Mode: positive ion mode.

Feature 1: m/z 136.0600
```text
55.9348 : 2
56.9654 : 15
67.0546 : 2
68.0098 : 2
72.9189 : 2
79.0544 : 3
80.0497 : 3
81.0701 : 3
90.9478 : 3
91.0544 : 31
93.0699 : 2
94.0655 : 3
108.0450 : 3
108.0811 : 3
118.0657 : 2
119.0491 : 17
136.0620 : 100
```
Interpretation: Small ions: 67.0546 C5H7+. tR 55 s.

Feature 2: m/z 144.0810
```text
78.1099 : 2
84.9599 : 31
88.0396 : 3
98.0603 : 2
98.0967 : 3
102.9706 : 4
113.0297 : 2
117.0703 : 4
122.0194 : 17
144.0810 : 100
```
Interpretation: Best ion formula, uncertain: C10H10N+. tR 55 s.

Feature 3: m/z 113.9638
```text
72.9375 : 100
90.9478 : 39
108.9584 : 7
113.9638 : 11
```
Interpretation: Probably not a sample metabolite as such: iron adduct ion, FeC2H4NO+. tR 55 s.

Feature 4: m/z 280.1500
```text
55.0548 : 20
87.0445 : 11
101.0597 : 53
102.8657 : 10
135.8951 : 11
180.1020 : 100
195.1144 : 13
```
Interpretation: Small ions: 101.0597 C5H9O2+, 87.0445 C4H7O2+, 55.0548 C4H7+. tR 56 s.

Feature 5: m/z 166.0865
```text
120.0810 : 100 C8H10N+ phenylalanine immonium
142.9671 : 14
166.0866 : 14 C9H12NO2+ (precursor)
```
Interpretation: Likely Phenylalanine, NC(Cc1ccccc1)C(=O)O (C9H11NO2, [M+H]+). Likely class: Carboxylic acids and derivatives. tR 59 s.
Chance of each structure for C9H11NO2 [M+H]+: Phenylalanine, NC(Cc1ccccc1)C(=O)O (0.90) | something else (0.10)

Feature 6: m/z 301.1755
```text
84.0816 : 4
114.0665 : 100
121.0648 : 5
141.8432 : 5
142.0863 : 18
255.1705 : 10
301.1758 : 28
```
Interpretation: Best ion formula, uncertain: C14H25N2O5+. Another ion of the same compound would help confirm this. tR 66 s.

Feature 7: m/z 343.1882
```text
70.0654 : 7 C4H8N+
130.0654 : 23 C9H8N+
153.0659 : 7 C7H9N2O2+
155.0814 : 19 C7H11N2O2+
170.0604 : 10 C11H8NO+
240.0850 : 7
271.0263 : 6
284.1390 : 66 C16H18N3O2+
297.1160 : 5
343.1891 : 100 C17H23N6O2+ (precursor)
```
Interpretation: Tentatively NC(N)=NCCCC1NC(=O)C(Cc2c[nH]c3ccccc23)NC1=O or a related isomer (C17H22N6O2, [M+H]+). Likely class: Indoles and derivatives. tR 71 s.
Chance of each structure for C17H22N6O2 [M+H]+: NC(N)=NCCCC1NC(=O)C(Cc2c[nH]c3ccccc23)NC1=O (0.54) | something else (0.46)

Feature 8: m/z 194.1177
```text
58.0656 : 20 C3H8N+
135.0443 : 54 C8H7O2+
194.1178 : 100 C11H16NO2+ (precursor)
```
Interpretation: Tentatively (4-carboxyphenyl)methyl-trimethylazanium, C[N+](C)(C)Cc1ccc(C(=O)O)cc1 (C11H16NO2, [M]+). tR 71 s.
Chance of each structure for C11H16NO2 [M]+: (4-carboxyphenyl)methyl-trimethylazanium, C[N+](C)(C)Cc1ccc(C(=O)O)cc1 (0.58) | (3-carboxyphenyl)methyl-trimethylazanium, C[N+](C)(C)Cc1cccc(C(=O)O)c1 (0.06) | something else (0.36)

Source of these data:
Organism or sample type: Mus musculus
MS platform: Q Exactive
Sample: material: feces; method: C18 reverse phase, positive mode, Q Exactive; treatment: heat-killed Mycobacterium vaccae immunization (vs vehicle); time: day 62; social defeat: SHC; latitude and longitude as deposited: 40.10 N, 107.25 W; strain: C57BL/6N; setting: chronic disruption of rhythms
Data set: ONR Primary - Stool
Tags: GNPS, stool, sleep, metabolomics
